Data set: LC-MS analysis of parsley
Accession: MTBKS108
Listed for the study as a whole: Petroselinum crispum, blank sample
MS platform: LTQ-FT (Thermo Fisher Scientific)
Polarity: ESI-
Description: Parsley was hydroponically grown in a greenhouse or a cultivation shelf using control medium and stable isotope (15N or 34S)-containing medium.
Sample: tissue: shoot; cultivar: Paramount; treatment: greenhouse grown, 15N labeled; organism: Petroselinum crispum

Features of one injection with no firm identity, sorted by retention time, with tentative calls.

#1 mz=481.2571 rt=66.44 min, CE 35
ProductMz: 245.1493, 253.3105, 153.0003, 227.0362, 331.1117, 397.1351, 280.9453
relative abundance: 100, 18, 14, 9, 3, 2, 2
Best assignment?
Tentative composition C22H42O9P-. A better scan would help confirm this. Much of the strong signal is not assigned to this ion.

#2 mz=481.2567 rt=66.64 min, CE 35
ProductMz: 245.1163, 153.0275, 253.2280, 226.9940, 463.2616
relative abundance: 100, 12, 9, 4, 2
annotation: C8H22O6P-, -, -, -, -
Annotation?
A weak lead: LPG 16:1, C22H43O9P, [M-H]-. A better scan would help confirm this. (p = 0.66)

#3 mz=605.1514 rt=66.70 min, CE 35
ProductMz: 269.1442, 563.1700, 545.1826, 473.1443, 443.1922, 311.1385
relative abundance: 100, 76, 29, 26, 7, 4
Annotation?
Tentative composition C28H29O15-. A better scan would help confirm this. Much of the strong signal is not assigned to this ion.

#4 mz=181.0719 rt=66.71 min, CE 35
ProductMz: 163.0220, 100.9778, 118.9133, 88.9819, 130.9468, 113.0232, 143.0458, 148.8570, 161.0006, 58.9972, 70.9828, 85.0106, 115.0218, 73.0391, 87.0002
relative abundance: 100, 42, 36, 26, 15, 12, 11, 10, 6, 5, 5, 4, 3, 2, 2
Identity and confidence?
Tentative composition C6H13O6-. A better scan would help confirm this. Much of the strong signal is not assigned to this ion.

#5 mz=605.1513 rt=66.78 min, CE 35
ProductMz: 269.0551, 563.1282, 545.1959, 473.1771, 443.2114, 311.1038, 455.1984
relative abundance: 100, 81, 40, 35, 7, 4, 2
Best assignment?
Ion formula C28H29O15-; adduct and structure open. A better scan would help confirm this. Much of the strong signal is not assigned to this ion.

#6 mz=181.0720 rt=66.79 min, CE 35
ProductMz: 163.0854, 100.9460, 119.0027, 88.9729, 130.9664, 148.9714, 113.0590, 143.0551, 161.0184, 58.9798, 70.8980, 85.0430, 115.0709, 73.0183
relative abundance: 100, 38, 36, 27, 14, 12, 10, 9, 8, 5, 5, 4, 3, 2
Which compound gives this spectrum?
Tentative composition C6H13O6-. A better scan would help confirm this. Much of the strong signal is not assigned to this ion.

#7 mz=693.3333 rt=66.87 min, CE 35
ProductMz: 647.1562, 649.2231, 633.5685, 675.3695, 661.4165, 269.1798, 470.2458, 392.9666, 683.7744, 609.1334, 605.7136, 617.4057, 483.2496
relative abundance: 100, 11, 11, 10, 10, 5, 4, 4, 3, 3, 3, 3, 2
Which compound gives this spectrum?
Tentative composition C32H53O16-. A better scan would help confirm this. Much of the strong signal is not assigned to this ion.

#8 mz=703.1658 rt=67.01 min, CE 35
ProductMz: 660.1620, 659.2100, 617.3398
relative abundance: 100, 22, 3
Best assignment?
Losses from the precursor: HNCO to 660.1620. Candidate ion formulas, none certain: C28H35N2O17S- (47% of fragment height).

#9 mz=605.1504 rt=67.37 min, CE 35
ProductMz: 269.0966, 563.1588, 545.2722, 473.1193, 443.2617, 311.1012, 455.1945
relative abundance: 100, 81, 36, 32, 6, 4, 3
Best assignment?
Ion formula C28H29O15-; adduct and structure open. A better scan would help confirm this. Much of the strong signal is not assigned to this ion.

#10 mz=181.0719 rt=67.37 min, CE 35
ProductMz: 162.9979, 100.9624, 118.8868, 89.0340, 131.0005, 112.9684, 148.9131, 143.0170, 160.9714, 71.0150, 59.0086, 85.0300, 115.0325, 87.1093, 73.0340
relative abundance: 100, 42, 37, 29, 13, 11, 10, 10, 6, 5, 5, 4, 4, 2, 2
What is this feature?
Tentative composition C6H13O6-. A better scan would help confirm this. Much of the strong signal is not assigned to this ion.

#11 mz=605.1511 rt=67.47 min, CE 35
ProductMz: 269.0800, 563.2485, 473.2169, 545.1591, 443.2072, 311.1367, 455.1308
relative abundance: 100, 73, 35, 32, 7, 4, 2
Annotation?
Ion formula C28H29O15-; adduct and structure open. A better scan would help confirm this. Much of the strong signal is not assigned to this ion.

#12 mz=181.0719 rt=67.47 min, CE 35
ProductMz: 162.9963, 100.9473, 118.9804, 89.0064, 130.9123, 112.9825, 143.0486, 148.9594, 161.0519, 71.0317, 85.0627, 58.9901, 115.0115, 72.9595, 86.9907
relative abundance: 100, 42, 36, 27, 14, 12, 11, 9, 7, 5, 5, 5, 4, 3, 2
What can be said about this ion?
Tentative composition C6H13O6-. A better scan would help confirm this. Much of the strong signal is not assigned to this ion.

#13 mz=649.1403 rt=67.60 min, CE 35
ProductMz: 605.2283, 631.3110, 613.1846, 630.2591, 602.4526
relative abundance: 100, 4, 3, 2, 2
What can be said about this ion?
Tentative composition C29H29O17-. A better scan would help confirm this. Much of the strong signal is not assigned to this ion.

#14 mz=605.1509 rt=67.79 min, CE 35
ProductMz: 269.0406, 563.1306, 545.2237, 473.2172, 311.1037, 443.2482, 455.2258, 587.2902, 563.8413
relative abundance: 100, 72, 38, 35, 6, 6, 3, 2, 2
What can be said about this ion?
Tentative composition C28H29O15-. A better scan would help confirm this. Much of the strong signal is not assigned to this ion.

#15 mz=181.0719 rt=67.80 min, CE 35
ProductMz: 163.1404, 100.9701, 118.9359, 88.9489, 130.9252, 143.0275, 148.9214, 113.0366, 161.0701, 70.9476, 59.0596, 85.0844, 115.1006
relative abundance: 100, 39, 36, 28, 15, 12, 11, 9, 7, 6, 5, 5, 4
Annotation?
Tentative composition C6H13O6-. A better scan would help confirm this. Much of the strong signal is not assigned to this ion.

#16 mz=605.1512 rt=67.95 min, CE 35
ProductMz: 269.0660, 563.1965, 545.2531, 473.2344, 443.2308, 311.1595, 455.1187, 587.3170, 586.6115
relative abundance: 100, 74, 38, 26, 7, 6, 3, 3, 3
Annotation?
Tentative composition C28H29O15-. Much of the strong signal is not assigned to this ion.

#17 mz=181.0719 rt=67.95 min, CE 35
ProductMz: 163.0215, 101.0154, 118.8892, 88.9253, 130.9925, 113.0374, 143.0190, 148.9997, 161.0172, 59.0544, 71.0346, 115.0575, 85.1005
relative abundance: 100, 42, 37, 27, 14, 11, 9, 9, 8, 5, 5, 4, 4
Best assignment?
Tentative composition C6H13O6-. A better scan would help confirm this. Much of the strong signal is not assigned to this ion.

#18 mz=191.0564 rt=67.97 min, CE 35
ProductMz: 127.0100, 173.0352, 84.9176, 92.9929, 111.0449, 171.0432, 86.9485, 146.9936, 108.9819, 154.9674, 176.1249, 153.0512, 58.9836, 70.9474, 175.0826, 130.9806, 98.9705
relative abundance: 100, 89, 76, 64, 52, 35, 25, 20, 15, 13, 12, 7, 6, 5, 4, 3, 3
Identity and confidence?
Tentative composition C7H11O6-. A better scan would help confirm this. Much of the strong signal is not assigned to this ion.

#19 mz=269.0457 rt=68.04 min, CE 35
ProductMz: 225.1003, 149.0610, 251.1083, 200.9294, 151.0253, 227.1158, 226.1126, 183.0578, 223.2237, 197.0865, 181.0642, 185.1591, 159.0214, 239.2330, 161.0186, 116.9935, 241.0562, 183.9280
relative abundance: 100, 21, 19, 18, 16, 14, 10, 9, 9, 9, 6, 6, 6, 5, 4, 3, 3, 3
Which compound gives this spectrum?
Tentative composition C15H9O5-. Much of the strong signal is not assigned to this ion.

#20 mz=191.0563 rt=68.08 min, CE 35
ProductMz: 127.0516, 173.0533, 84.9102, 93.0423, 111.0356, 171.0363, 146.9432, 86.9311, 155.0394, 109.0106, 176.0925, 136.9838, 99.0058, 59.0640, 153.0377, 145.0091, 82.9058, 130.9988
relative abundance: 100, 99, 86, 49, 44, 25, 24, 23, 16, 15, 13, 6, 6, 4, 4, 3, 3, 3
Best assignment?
Tentative composition C7H11O6-. A better scan would help confirm this. Much of the strong signal is not assigned to this ion.

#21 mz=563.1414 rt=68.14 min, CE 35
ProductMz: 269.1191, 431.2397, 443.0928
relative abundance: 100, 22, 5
annotation: C17H17O3-, -, -
Best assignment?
Tentative composition C26H27O14-. A better scan would help confirm this. (p = 0.89)

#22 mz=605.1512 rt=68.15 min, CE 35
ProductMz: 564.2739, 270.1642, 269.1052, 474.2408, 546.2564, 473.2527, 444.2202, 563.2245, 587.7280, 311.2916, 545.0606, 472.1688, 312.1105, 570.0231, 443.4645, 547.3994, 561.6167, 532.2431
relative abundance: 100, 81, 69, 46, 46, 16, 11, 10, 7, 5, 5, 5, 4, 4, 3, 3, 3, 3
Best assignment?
Tentative composition C28H29O15-. A better scan would help confirm this. Much of the strong signal is not assigned to this ion.

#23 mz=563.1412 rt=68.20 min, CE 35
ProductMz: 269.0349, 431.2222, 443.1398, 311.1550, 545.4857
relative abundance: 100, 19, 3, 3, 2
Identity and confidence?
Ion formula C26H27O14-; adduct and structure open. A better scan would help confirm this. Much of the strong signal is not assigned to this ion.

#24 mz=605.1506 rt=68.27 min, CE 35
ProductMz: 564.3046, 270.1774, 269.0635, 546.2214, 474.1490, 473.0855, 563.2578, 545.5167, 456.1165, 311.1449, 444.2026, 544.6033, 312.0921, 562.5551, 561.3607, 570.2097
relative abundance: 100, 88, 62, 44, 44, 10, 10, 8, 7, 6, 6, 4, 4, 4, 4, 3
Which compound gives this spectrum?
Tentative composition C28H29O15-. A better scan would help confirm this. Much of the strong signal is not assigned to this ion.

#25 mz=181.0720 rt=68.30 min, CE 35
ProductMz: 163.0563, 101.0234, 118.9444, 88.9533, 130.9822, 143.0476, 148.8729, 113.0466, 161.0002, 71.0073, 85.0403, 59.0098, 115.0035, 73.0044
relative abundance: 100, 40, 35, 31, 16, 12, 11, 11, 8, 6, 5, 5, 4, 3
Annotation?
Ion formula C6H13O6-; adduct and structure open. Much of the strong signal is not assigned to this ion.
